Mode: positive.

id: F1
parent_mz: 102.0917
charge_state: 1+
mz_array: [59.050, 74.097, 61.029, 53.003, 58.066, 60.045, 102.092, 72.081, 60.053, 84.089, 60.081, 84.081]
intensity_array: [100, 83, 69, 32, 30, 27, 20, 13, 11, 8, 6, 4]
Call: Best ion formula, uncertain: C5H12NO+. Estimated probability 0.90. It comes off at 22.7 min.
Fragment ions: 102.092 C5H12NO+ (precursor) | 84.081 C5H10N+ (H2O lost) | 74.097 C4H12N+ (CO lost) | 72.081 C4H10N+ (CH2O lost) | 60.081 C3H10N+ (C2H2O lost) | 60.045 C2H6NO+ (C3H6 lost) | 59.050 C3H7O+ (C2H5N lost) | 58.066 C3H8N+ (C2H4O lost)

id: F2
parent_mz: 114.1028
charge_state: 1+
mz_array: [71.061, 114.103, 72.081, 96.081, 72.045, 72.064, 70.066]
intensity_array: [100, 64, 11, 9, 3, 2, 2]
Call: Ion C5H12N3+, likely [M+H]+ of C5H11N3; structure open. Estimated probability 0.71. It comes off at 22.6 min.
Fragment ions: 114.103 C5H12N3+ (precursor) | 72.081 C4H10N+ (CH2N2 lost) | 71.061 C3H7N2+ (C2H5N lost)

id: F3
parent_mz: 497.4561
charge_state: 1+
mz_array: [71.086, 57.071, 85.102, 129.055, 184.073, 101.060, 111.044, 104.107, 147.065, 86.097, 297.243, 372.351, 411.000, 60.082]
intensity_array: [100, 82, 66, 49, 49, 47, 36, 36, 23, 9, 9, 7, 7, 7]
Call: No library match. Formula: undetermined. Low-mass fragments fit 147.065 C6H11O4+, 129.055 C6H9O3+, 111.044 C6H7O2+, 104.107 C5H14NO+, 101.060 C5H9O2+, 86.097 C5H12N+, 85.102 C6H13+, 71.086 C5H11+. It comes off at 22.6 min.

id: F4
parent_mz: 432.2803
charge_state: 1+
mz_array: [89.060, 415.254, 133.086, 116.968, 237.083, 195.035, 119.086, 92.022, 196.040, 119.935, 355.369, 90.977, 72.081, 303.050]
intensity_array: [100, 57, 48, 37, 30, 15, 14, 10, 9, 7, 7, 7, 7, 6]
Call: Tentatively Nonaethylene glycol, OCCOCCOCCOCCOCCOCCOCCOCCOCCO (C18H38O10, [M+NH4]+). Estimated probability 0.55. It comes off at 22.5 min.
Fragment ions: 415.254 C18H39O10+ (NH3 lost) | 133.086 C6H13O3+ | 119.086 C9H11+ | 89.060 C4H9O2+
Candidates for C18H38O10 [M+NH4]+, with the chance of each: 0.55 Nonaethylene glycol, OCCOCCOCCOCCOCCOCCOCCOCCOCCO | 0.45 something else

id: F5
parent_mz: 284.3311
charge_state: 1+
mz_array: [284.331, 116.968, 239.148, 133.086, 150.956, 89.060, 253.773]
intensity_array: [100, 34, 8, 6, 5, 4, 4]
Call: Best ion formula, uncertain: C19H42N+. The call may need more than this one scan. It comes off at 22.6 min.

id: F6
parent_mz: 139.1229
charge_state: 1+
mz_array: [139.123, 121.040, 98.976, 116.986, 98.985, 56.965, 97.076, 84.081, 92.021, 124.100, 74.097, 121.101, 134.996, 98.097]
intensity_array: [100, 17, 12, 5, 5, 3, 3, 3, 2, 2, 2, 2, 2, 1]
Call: Best ion formula, uncertain: C8H15N2+. The call may need more than this one scan. It comes off at 22.7 min.

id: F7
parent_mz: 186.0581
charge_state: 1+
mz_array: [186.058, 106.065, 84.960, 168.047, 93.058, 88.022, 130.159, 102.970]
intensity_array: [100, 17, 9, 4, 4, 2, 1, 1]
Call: Best ion formula, uncertain: C8H12NO2S+. Estimated probability 0.62. It comes off at 22.7 min.
Fragment ions: 186.058 C8H12NO2S+ (precursor) | 168.047 C8H10NOS+ (H2O lost) | 106.065 C7H8N+ (CH4O2S lost) | 93.058 C6H7N+• | 88.022 C3H6NS+ (C5H6O2 lost)

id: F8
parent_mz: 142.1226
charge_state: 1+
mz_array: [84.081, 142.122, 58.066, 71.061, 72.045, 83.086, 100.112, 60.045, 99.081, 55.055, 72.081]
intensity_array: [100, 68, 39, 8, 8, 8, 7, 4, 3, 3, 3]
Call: Ion C8H16NO+, likely [M+H]+ of C8H15NO; structure open. Estimated probability 0.72. It comes off at 22.5 min.
Fragment ions: 142.122 C8H16NO+ (precursor) | 100.112 C6H14N+ (C2H2O lost) | 84.081 C5H10N+ (C3H6O lost) | 83.086 C6H11+ (C2H5NO lost) | 72.045 C3H6NO+ (C5H10 lost) | 58.066 C3H8N+ (C5H8O lost)

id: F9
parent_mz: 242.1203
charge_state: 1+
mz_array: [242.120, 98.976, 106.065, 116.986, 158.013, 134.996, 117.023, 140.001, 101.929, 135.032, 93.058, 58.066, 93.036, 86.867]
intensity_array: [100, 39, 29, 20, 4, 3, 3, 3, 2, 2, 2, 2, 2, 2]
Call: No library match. Formula: undetermined. Low-mass fragments fit 106.065 C7H8N+, 58.066 C3H8N+. It comes off at 22.6 min.

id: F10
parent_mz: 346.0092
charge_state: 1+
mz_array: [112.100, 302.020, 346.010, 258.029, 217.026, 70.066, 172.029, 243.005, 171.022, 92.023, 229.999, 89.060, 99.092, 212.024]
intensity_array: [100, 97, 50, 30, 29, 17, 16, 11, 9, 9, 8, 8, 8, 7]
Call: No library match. Formula: undetermined. Losses from the precursor: CO2 to 302.020. Low-mass fragments fit 99.092 C5H11N2+, 89.060 C4H9O2+, 70.066 C4H8N+. It comes off at 22.7 min.

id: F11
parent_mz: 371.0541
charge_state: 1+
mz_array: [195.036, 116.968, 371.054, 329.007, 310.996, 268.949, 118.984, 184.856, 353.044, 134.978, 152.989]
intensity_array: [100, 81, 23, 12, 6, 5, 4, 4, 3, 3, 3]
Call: Likely metal adduct ion. Estimated probability 0.78. It comes off at 22.7 min.

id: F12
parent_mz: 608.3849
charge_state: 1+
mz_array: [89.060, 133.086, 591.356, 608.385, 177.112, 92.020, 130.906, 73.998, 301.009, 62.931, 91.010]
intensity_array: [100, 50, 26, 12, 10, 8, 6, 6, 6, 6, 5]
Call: Likely HO-PEG13-OH, OCCOCCOCCOCCOCCOCCOCCOCCOCCOCCOCCOCCOCCO or a close isomer (C26H54O14, [M+NH4]+). Estimated probability 0.80. It comes off at 22.6 min.
Fragment ions: 608.385 C26H58NO14+ (precursor) | 177.112 C8H17O4+ | 133.086 C6H13O3+ | 89.060 C4H9O2+
Candidates for C26H54O14 [M+NH4]+, with the chance of each: 0.48 HO-PEG13-OH, OCCOCCOCCOCCOCCOCCOCCOCCOCCOCCOCCOCCOCCO | 0.52 something else

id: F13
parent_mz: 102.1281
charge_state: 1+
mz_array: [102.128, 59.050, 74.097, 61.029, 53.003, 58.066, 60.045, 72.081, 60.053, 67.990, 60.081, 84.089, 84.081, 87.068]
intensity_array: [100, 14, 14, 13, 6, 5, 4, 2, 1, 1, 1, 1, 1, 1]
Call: Best ion formula, uncertain: C6H16N+. It comes off at 22.6 min.

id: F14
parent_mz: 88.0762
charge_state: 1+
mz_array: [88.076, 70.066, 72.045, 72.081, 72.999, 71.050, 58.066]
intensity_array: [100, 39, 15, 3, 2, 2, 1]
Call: Ion C4H10NO+, likely [M+H]+ of C4H9NO; structure open. Estimated probability 0.83. It comes off at 22.6 min.
Fragment ions: 88.076 C4H10NO+ (precursor) | 72.045 C3H6NO+ (CH4 lost) | 70.066 C4H8N+ (H2O lost)

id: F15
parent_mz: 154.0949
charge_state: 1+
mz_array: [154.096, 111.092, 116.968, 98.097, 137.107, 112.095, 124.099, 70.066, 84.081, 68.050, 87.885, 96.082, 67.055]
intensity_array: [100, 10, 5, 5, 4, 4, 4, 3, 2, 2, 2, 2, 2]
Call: Composition C5H13N3NaO+; not identified further. Another ion of the same compound would help confirm this. It comes off at 22.5 min.

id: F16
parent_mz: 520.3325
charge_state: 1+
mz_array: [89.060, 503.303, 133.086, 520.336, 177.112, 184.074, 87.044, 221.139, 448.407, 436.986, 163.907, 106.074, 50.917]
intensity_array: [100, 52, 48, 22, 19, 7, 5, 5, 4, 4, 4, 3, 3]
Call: Tentatively undecaethylene glycol, OCCOCCOCCOCCOCCOCCOCCOCCOCCOCCOCCO (C22H46O12, [M+NH4]+). Likely class: Organooxygen compounds. Estimated probability 0.61. It comes off at 22.7 min.
Fragment ions: 520.336 C22H50NO12+ (precursor) | 221.139 C10H21O5+ | 177.112 C8H17O4+ | 133.086 C6H13O3+ | 89.060 C4H9O2+ | 87.044 C4H7O2+
Candidates for C22H46O12 [M+NH4]+, with the chance of each: 0.61 undecaethylene glycol, OCCOCCOCCOCCOCCOCCOCCOCCOCCOCCOCCO | 0.39 something else

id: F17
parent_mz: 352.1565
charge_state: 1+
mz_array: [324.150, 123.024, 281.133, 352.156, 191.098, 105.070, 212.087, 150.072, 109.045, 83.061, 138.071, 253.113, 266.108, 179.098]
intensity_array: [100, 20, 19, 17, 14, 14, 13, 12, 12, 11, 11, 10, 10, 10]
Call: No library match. Formula: undetermined. Low-mass fragments fit 105.070 C8H9+, 83.061 C4H7N2+. It comes off at 22.6 min.

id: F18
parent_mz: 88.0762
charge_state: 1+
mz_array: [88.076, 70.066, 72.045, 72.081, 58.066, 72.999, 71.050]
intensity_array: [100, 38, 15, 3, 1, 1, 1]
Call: Ion C4H10NO+, likely [M+H]+ of C4H9NO; structure open. Estimated probability 0.83. It comes off at 22.4 min.
Fragment ions: 88.076 C4H10NO+ (precursor) | 72.045 C3H6NO+ (CH4 lost) | 70.066 C4H8N+ (H2O lost)

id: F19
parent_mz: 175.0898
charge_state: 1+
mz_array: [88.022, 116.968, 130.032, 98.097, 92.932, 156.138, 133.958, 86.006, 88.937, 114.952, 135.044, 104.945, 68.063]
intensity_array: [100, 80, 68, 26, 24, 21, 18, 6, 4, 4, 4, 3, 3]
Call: Ion C7H15N2OS+, likely [M+H]+ of C7H14N2OS; structure open. Estimated probability 0.73. It comes off at 22.6 min.
Fragment ions: 130.032 C5H8NOS+ (C2H7N lost) | 98.097 C6H12N+ (CH3NOS lost) | 88.022 C3H6NS+ (C4H9NO lost) | 86.006 C3H4NS+ (C4H11NO lost)
Candidates for C7H14N2OS [M+H]+, with the chance of each: 0.39 N,N-dimethylmorpholine-4-carbothioamide, CN(C)C(=S)N1CCOCC1 | 0.61 something else

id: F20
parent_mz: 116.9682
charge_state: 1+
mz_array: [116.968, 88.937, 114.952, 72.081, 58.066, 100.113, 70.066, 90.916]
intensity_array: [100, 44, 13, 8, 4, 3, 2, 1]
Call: Likely inorganic or metal-containing ion. Estimated probability 0.80. It comes off at 22.6 min.

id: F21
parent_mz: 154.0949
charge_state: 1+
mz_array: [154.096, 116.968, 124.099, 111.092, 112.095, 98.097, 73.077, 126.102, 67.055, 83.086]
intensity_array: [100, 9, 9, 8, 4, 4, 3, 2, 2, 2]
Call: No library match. Formula: undetermined. Low-mass fragments fit 73.077 C3H9N2+. It comes off at 22.7 min.

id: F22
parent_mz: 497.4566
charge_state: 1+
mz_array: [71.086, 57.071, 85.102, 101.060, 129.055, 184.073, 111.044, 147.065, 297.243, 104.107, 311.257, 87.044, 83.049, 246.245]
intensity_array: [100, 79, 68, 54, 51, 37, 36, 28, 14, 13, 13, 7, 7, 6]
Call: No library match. Formula: undetermined. Low-mass fragments fit 129.055 C6H9O3+, 111.044 C6H7O2+, 104.107 C5H14NO+, 101.060 C5H9O2+, 87.044 C4H7O2+, 85.102 C6H13+, 83.049 C5H7O+, 71.086 C5H11+. It comes off at 22.5 min.

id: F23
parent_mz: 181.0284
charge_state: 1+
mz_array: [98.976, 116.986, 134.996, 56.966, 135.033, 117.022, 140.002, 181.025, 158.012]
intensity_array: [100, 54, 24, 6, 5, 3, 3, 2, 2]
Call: Likely inorganic or metal-containing ion. Estimated probability 0.80. It comes off at 22.7 min.

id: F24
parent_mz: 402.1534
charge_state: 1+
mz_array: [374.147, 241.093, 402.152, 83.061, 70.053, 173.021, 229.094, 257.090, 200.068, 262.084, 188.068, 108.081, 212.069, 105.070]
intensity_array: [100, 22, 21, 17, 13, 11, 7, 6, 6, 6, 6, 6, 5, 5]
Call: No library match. Formula: undetermined. Low-mass fragments fit 108.081 C7H10N+, 105.070 C8H9+, 83.061 C4H7N2+. It comes off at 22.5 min.

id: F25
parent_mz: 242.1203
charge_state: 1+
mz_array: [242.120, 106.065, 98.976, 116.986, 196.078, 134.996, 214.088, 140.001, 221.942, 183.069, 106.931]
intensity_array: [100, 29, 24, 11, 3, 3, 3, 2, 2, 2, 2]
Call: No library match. Formula: undetermined. Losses from the precursor: C2H6O to 196.078. Low-mass fragments fit 106.065 C7H8N+. It comes off at 22.7 min.

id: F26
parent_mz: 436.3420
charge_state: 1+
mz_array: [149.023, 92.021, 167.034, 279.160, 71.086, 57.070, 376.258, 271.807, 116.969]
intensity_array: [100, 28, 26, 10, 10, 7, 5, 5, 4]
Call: Ion C26H46NO4+, likely [M+NH4]+ of C26H42O4; structure open. Estimated probability 0.90. It comes off at 22.6 min.
Fragment ions: 279.160 C16H23O4+ | 167.034 C8H7O4+ | 149.023 C8H5O3+ | 71.086 C5H11+ | 57.070 C4H9+
Candidates for C26H42O4 [M+NH4]+, with the chance of each: 0.11 Dinonyl phthalate, CCCCCCCCCOC(=O)c1ccccc1C(=O)OCCCCCCCCC | 0.05 Octyl decyl phthalate, CCCCCCCCCCOC(=O)c1ccccc1C(=O)OCCCCCCCC | 0.04 1-O-heptyl 2-O-undecyl benzene-1,2-dicarboxylate, CCCCCCCCCCCOC(=O)c1ccccc1C(=O)OCCCCCCC | 0.03 bis(2-ethylheptyl) benzene-1,2-dicarboxylate, CCCCCC(CC)COC(=O)c1ccccc1C(=O)OCC(CC)CCCCC | 0.77 something else

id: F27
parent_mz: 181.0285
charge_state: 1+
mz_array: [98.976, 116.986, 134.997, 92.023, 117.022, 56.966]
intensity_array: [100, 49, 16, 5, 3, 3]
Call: Likely inorganic or metal-containing ion. Estimated probability 0.80. It comes off at 22.5 min.

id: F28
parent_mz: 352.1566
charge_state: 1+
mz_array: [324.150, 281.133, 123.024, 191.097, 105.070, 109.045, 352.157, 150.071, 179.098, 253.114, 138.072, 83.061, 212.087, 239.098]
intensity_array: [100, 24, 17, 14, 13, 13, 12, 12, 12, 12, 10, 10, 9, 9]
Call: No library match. Formula: undetermined. Low-mass fragments fit 105.070 C8H9+, 83.061 C4H7N2+. It comes off at 22.5 min.

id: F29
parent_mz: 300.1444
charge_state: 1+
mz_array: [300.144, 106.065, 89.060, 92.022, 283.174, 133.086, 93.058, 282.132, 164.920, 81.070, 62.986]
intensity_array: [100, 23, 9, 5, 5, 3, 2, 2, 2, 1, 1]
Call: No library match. Ranked ion formulas (unconfirmed): C14H22NO6+ (60% of fragment height). Top candidate: [M+H]+ of C14H21NO6. Assuming C14H22NO6+: peaks explained: 133.086 C6H13O3+, 106.065 C7H8N+, 89.060 C4H9O2+, 81.070 C6H9+. It comes off at 22.5 min.

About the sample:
Instrument: Q-Exactive MS
Study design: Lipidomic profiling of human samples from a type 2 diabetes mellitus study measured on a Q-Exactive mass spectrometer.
Run type: pooled QC
Project: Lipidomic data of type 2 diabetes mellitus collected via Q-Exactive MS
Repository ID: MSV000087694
